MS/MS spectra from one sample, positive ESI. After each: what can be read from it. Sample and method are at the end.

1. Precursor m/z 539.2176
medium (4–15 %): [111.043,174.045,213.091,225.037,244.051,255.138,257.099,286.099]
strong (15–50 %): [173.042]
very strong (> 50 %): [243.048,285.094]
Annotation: Tentative composition C34H35O4S+. Estimated probability 0.67. tR 11.9 min.
Peaks: 285.094 C17H17O2S+; 257.099 C16H17OS+; 243.048 C14H11O2S+; 225.037 C14H9OS+; 173.042 C11H9S+; 111.043 C6H7O2+

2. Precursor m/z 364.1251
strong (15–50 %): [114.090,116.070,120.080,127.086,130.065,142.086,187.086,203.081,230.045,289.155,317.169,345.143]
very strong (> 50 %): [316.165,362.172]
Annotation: Low-mass fragments fit 116.070 C5H10NO2+. tR 5.3 min.

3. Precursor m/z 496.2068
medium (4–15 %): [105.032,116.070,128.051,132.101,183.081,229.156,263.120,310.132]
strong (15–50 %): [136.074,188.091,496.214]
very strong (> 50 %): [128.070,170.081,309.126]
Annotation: Low-mass fragments fit 116.070 C5H10NO2+. tR 6.7 min.

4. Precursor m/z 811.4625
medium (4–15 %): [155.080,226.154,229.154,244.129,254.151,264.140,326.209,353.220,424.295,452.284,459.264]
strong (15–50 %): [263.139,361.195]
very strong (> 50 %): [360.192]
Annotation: Tentative composition C41H63N8O9+. Estimated probability 0.76. tR 6.0 min.
Peaks: 229.154 C11H21N2O3+; 226.154 C11H20N3O2+

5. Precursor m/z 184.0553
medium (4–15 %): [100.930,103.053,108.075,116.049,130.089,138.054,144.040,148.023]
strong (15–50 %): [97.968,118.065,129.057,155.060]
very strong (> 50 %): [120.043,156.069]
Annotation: No annotation. tR 6.8 min.

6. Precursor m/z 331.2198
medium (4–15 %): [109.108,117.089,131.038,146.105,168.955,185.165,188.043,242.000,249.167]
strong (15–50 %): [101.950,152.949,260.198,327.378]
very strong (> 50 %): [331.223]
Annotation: Losses from the precursor: C6H10O4 to 185.165. tR 11.4 min.

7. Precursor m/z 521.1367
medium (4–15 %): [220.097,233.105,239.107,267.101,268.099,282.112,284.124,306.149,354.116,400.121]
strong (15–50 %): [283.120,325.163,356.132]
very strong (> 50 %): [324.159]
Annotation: Formula candidates: C23H25N2O12+, score 0.17. tR 7.5 min.

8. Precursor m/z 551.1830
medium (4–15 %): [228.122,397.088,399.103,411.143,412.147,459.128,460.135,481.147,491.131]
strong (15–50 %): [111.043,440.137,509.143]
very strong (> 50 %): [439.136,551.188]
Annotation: Formula candidates: C25H31N2O12+, score 0.09. tR 12.2 min.

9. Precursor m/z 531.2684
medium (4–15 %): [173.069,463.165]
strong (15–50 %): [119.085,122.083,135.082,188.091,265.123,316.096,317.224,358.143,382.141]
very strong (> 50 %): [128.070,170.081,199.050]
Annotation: No confident match or formula. tR 9.1 min.

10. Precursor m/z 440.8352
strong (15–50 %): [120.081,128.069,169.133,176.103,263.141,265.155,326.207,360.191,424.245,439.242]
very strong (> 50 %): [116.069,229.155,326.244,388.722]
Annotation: Low-mass fragments fit 116.069 C5H10NO2+. tR 6.1 min.

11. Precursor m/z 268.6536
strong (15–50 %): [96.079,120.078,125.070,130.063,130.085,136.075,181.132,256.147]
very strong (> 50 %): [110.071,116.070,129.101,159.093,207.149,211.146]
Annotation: No annotation. tR 4.3 min.

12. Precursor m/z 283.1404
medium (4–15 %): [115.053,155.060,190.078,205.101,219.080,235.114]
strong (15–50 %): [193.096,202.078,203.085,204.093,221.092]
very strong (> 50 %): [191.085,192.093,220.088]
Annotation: Reads as calcium adduct ion (CaC10H27O6+). Estimated probability 0.76. tR 6.6 min.

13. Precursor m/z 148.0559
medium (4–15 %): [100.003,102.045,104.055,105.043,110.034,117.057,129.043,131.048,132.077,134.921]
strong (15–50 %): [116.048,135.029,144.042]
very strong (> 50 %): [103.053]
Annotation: Not annotated. tR 3.9 min.

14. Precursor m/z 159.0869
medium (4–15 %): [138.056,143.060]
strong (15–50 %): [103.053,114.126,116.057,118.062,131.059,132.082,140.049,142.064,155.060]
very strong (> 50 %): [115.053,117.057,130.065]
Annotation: Unassigned. tR 1.7 min.

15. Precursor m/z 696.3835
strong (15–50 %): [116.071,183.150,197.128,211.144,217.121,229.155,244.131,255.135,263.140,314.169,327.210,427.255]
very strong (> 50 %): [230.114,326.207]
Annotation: Low-mass fragments fit 116.071 C5H10NO2+. tR 5.3 min.

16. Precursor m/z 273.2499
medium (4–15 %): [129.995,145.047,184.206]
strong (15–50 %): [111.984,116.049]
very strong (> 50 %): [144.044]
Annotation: Tentative composition C15H33N2O2+. A better scan would help confirm this. tR 6.9 min.

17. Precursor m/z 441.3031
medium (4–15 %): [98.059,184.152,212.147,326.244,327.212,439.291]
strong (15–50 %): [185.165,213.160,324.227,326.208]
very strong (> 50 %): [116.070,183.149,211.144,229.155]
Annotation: Ion C22H41N4O5+, likely [M+H]+ of C22H40N4O5; structure open. Estimated probability 0.85. tR 5.3 min.
Peaks: 326.244 C17H32N3O3+; 324.227 C17H30N3O3+; 213.160 C11H21N2O2+; 211.144 C11H19N2O2+; 185.165 C10H21N2O+; 183.149 C10H19N2O+; 116.070 C5H10NO2+; 98.059 C5H8NO+

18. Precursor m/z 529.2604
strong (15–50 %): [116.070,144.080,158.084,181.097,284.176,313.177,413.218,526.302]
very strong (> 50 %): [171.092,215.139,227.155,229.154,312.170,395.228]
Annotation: Tentative composition C27H37N4O7+. Another ion of the same compound would help confirm this. Estimated probability 0.70. tR 6.2 min.
Peaks: 413.218 C22H29N4O4+; 312.170 C18H22N3O2+; 284.176 C17H22N3O+; 229.154 C11H21N2O3+; 227.155 C15H19N2+; 181.097 C9H13N2O2+; 171.092 C11H11N2+; 144.080 C10H10N+; 116.070 C5H10NO2+

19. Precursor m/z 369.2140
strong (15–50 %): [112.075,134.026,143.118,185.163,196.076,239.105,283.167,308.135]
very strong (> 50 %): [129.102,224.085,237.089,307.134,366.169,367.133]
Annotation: Unknown. tR 7.3 min.

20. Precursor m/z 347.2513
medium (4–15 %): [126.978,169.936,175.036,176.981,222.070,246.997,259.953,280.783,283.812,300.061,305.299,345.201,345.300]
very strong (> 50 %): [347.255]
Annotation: The ion is C20H36NaO3+. Another ion of the same compound would help confirm this. tR 12.0 min.

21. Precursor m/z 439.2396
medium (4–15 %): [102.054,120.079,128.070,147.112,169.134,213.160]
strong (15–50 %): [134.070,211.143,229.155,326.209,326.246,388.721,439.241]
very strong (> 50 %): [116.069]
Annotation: Low-mass fragments fit 116.069 C5H10NO2+, 102.054 C4H8NO2+. tR 6.1 min.

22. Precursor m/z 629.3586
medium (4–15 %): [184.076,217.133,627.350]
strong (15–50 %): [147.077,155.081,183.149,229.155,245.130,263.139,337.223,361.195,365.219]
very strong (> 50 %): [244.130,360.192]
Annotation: Ion C32H49N6O7+, likely [M+H]+ of C32H48N6O7; structure open. Estimated probability 0.77. tR 5.6 min.
Peaks: 217.133 C13H17N2O+; 184.076 C12H10NO+; 183.149 C10H19N2O+; 155.081 C7H11N2O2+; 147.077 C5H11N2O3+

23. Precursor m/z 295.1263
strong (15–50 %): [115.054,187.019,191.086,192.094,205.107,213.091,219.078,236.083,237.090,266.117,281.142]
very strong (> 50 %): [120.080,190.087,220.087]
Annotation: Ion C14H19N2O5+, likely [M+H]+ of C14H18N2O5; structure open. tR 8.8 min.

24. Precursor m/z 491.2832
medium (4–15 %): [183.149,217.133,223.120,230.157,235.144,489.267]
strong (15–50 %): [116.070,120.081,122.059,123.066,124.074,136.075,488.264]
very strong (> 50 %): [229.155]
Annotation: Ion C25H39N4O6+, likely [M+H]+ of C25H38N4O6; structure open. A better scan would help confirm this. Estimated probability 0.92. tR 5.4 min.
Peaks: 229.155 C11H21N2O3+; 217.133 C13H17N2O+; 183.149 C10H19N2O+; 136.075 C8H10NO+; 124.074 C7H10NO+; 122.059 C7H8NO+; 116.070 C5H10NO2+
Structure candidates for C25H38N4O6 [M+H]+, most likely first: tyrosyl-l-valyl-l-prolyl-l-leucine, CC(C)CC(NC(=O)C1CCCN1C(=O)C(NC(=O)C(N)Cc1ccc(O)cc1)C(C)C)C(=O)O (0.42); CCC(C)C(NC(=O)C1CCCN1C(=O)C(NC(=O)C(N)Cc1ccc(O)cc1)C(C)C)C(=O)O (in silico) (0.08); other (0.50)

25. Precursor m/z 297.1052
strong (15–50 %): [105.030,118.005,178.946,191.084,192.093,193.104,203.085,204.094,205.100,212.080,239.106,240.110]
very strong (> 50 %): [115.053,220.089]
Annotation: No confident match or formula. tR 7.7 min.

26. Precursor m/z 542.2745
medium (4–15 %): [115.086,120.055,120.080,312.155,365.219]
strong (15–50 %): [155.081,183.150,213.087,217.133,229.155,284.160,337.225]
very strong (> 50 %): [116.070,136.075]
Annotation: Low-mass fragments fit 116.070 C5H10NO2+, 115.086 C5H11N2O+. tR 7.1 min.

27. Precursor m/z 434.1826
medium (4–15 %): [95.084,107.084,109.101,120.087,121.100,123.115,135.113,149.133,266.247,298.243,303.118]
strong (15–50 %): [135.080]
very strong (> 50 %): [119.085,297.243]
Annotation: Low-mass fragments fit 149.133 C11H17+, 109.101 C8H13+. tR 9.1 min.

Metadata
Organism or sample type: Photorhabdus or Xenorhabdus
MS platform: impact
Study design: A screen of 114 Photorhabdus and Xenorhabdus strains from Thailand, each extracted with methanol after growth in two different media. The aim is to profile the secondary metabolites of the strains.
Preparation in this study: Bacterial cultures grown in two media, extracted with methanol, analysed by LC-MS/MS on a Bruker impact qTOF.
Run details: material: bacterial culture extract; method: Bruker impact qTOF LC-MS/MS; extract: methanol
Dataset: PhotoXeno Thai screen
